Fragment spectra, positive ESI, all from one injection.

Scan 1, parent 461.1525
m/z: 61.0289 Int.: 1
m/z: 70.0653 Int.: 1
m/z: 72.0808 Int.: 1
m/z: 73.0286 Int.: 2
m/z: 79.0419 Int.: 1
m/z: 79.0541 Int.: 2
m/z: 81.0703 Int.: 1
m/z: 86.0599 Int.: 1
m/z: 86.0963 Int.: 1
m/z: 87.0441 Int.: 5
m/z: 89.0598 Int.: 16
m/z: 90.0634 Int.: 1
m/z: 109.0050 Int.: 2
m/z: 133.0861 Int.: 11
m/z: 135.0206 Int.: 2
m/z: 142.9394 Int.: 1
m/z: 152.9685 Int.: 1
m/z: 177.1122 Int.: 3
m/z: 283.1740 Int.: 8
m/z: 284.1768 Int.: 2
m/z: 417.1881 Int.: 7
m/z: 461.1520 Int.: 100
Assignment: Low-mass fragments fit 89.0598 C4H9O2+, 87.0441 C4H7O2+, 73.0286 C3H5O2+. Commonly read as 89.0598 (polyethylene glycol unit), though other structures fit. Elutes at 2.1 min.

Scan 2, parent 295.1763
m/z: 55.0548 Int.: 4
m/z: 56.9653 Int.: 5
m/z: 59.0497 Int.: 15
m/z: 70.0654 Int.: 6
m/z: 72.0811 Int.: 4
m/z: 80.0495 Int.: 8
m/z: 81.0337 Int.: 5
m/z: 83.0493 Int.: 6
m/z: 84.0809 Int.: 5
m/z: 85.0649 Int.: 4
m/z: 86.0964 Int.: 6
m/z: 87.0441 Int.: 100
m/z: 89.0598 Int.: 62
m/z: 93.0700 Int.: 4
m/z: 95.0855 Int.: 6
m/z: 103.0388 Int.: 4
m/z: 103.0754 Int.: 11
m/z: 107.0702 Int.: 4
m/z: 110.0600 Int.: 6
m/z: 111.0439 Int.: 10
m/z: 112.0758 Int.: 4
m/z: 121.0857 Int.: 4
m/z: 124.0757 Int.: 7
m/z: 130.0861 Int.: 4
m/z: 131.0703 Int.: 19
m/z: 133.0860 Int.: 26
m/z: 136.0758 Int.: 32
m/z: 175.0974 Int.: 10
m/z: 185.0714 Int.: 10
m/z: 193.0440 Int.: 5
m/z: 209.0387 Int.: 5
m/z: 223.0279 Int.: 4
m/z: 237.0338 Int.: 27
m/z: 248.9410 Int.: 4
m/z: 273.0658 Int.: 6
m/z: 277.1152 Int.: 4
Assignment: Fragment formulas: 131.0703 C6H11O3+, 89.0598 C4H9O2+, 87.0441 C4H7O2+, 59.0497 C3H7O+. Tentative composition C13H27O7+. Elutes at 2.5 min.
Candidates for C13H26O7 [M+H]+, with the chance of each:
- COCCOCCOCCOCCOCCC(=O)OC, p=0.17
- none of these, p=0.83

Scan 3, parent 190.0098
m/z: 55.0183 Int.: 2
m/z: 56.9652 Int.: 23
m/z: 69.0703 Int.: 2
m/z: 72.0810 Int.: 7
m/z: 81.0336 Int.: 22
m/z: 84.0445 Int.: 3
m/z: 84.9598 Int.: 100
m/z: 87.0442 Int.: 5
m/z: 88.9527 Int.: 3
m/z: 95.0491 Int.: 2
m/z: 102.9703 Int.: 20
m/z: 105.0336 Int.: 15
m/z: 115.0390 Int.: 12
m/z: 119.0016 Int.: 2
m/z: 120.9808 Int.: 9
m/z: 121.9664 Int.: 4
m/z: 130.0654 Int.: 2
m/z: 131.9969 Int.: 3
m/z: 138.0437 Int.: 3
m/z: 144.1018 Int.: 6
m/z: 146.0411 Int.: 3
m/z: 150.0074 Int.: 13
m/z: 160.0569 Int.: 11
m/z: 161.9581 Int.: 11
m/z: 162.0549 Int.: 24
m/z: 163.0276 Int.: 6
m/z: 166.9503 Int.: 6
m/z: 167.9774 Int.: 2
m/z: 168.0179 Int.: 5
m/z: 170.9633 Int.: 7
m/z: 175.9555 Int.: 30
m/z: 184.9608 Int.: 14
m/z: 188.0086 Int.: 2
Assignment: Low-mass fragments fit 81.0336 C5H5O+. Elutes at 1.3 min.

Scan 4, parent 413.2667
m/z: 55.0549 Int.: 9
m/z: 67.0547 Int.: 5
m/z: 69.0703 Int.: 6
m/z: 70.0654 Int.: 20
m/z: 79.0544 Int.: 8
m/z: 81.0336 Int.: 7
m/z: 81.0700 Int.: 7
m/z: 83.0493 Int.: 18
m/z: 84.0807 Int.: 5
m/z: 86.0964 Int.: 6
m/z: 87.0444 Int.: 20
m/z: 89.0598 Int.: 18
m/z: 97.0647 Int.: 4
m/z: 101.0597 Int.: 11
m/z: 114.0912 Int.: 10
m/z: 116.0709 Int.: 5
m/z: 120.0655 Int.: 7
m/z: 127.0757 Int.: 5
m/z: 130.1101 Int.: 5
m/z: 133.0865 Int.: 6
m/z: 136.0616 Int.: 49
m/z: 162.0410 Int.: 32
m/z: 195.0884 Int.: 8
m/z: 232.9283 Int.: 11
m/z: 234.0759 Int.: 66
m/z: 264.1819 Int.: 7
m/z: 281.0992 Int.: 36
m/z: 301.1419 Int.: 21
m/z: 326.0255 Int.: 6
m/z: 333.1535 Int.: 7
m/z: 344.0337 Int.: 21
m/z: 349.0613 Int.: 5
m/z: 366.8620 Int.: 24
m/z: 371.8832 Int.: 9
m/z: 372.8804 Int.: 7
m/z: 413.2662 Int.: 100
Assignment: Low-mass fragments fit 87.0444 C4H7O2+, 83.0493 C5H7O+, 70.0654 C4H8N+. Commonly read as 70.0654 (proline immonium), though other structures fit. Elutes at 1.9 min.

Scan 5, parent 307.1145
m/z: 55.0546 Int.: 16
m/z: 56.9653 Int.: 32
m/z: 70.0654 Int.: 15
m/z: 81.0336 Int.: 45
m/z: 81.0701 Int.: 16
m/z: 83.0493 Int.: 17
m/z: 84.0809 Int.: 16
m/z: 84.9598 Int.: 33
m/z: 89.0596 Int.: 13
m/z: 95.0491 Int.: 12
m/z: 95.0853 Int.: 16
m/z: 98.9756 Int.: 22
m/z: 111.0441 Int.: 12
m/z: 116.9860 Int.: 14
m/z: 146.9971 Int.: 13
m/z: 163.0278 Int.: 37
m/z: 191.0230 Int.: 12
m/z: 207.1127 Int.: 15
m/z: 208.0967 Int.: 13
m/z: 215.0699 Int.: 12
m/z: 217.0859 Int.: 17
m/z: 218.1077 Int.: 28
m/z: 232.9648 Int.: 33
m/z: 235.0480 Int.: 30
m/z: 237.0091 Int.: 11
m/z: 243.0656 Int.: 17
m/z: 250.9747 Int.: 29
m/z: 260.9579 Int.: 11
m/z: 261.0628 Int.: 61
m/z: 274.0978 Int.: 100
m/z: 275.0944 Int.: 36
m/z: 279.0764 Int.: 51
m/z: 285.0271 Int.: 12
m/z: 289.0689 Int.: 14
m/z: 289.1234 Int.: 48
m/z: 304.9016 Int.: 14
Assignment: Low-mass fragments fit 83.0493 C5H7O+, 81.0701 C6H9+, 81.0336 C5H5O+. Elutes at 1.1 min.

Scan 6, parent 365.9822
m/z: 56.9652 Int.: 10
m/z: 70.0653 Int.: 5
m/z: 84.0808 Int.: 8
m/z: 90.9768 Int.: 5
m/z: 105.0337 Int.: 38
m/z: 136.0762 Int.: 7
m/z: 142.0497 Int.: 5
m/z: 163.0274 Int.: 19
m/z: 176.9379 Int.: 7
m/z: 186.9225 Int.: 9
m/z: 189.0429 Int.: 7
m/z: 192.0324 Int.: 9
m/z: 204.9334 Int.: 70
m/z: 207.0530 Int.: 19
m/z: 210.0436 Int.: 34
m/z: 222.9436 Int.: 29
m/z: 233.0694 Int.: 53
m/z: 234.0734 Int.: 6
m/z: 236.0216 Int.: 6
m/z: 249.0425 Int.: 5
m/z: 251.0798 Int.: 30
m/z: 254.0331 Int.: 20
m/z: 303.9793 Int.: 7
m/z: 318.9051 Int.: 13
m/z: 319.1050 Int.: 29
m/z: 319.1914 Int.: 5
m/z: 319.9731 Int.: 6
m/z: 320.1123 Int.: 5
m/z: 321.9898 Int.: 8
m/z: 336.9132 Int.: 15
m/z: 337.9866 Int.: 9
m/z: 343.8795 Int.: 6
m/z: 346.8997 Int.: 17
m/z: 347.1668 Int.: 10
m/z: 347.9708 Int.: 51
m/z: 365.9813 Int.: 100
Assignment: Precursor loses H2O to 347.9708, CO to 337.9866. Low-mass fragments fit 136.0762 C8H10NO+, 84.0808 C5H10N+, 70.0653 C4H8N+. Elutes at 1.3 min.

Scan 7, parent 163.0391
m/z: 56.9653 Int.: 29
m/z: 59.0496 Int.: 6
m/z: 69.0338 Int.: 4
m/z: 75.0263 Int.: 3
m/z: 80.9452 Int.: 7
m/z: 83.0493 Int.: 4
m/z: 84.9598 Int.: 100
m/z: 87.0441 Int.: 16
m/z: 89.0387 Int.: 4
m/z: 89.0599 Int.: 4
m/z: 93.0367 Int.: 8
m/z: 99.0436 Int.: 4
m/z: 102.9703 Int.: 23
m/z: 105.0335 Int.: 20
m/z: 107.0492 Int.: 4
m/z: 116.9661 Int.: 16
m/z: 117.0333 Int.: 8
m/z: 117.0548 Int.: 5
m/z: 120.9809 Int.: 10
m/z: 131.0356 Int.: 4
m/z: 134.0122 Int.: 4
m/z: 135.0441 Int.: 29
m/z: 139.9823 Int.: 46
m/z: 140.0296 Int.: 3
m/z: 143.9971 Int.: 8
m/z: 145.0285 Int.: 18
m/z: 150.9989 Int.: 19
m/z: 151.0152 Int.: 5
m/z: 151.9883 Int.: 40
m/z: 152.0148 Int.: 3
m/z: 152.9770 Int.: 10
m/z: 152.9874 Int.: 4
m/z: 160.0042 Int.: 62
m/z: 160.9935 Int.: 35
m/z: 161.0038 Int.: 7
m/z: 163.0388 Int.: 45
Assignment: Precursor loses H2O to 145.0285, CO to 135.0441. Peaks explained: 145.0285 C9H5O2+, 135.0441 C8H7O2+, 117.0333 C8H5O+, 105.0335 C7H5O+. Tentative composition C9H7O3+. Much of the strong signal is not assigned to this ion. Elutes at 2.1 min.

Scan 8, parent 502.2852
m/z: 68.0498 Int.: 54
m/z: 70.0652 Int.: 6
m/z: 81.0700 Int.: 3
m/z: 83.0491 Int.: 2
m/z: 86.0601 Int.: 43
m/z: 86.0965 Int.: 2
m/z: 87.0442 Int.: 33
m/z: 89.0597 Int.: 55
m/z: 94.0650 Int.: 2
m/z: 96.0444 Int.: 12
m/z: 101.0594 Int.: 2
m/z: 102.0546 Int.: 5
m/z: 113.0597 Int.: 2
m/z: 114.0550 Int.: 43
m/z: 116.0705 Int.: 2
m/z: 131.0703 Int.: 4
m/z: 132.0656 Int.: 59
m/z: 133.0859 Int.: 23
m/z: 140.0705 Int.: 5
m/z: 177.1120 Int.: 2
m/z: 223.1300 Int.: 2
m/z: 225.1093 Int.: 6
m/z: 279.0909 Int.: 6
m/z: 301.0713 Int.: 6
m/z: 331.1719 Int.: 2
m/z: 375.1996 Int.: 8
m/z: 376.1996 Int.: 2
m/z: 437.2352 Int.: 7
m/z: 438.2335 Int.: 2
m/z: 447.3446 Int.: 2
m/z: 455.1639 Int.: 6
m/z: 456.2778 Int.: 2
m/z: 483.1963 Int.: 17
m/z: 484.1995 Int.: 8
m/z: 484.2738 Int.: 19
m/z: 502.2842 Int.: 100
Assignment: Precursor loses H2O to 484.2738. Main product ions: 132.0656 C5H10NO3+, 89.0597 C4H9O2+, 68.0498 C4H6N+. Tentative composition C21H44NO12+. Elutes at 2.3 min.

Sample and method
Organism or sample type: Homo sapiens
Acquired on: Q Exactive
Study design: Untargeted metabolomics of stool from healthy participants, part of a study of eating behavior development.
This injection: method: C18 RP-UHPLC, Q Exactive, positive mode; clinical group: healthy; material: stool; extract: ethanol-water (9:1)
Dataset: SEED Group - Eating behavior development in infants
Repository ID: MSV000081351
